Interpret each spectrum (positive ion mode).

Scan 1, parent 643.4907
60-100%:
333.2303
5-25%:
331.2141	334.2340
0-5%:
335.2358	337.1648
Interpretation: Candidate ion formulas, none certain: C35H67N2O8+ 0.27. It comes off at 340 s.

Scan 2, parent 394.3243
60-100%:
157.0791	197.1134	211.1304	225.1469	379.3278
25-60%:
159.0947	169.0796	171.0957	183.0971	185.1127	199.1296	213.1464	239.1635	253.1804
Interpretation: Unassigned. It comes off at 361 s.

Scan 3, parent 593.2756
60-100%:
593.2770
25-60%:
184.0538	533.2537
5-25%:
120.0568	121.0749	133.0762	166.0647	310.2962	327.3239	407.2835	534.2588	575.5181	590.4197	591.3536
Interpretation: Losses from the precursor: C2H4O2 to 533.2537. Low-mass fragments fit 133.0762 C8H9N2+. It comes off at 369 s.

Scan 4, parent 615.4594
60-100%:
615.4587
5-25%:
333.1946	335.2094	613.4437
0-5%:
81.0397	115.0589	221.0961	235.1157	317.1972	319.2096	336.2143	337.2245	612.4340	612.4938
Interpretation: Candidate ion formulas, none certain: C33H63N2O8+ 0.83. If right, neutral C33H62N2O8, [M+H]+. Assuming C33H63N2O8+: assigned ions: 333.1946 C22H25N2O+, 317.1972 C16H29O6+, 221.0961 C16H13O+. It comes off at 399 s.

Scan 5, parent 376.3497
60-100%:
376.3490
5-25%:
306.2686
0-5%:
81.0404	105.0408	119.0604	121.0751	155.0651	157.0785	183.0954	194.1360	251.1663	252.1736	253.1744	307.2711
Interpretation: Low-mass fragments fit 119.0604 C7H7N2+. It comes off at 435 s.

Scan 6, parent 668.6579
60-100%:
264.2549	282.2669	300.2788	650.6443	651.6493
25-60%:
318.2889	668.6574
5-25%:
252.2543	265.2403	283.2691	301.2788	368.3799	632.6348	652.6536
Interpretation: Ion C42H86NO4+, likely [M+H]+ of C42H85NO4; structure open. It comes off at 485 s.

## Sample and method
Organism: Coprinopsis atramentaria
Acquired on: impact HD
Sample: setting: wild collected, mushroom festival, rural; extract: methanol; material: mushroom fruiting body tissue
Study: Mount Pisgah Mushrooms 2019 Samples
Keywords: Mushrooms, Mount Pisgah
Repository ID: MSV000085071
